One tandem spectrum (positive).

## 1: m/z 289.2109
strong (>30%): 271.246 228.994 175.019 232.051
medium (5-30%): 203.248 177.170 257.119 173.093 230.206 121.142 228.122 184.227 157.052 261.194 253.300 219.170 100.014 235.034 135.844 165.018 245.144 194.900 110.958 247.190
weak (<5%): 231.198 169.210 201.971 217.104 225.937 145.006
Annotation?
Small ions: 173.093 C7H13N2O3+. No confident formula. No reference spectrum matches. Elutes at 33.3 min.

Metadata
Organism or sample type: Homo sapiens
Mass spectrometer: LTQ Orbitrap Velos
Study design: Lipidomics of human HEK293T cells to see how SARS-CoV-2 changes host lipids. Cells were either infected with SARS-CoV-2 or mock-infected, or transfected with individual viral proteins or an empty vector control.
Strain: HEK293T-ACE2
Treatment: SARS-CoV-2 infection (USA-WA1/2020)
Material: cells
Title: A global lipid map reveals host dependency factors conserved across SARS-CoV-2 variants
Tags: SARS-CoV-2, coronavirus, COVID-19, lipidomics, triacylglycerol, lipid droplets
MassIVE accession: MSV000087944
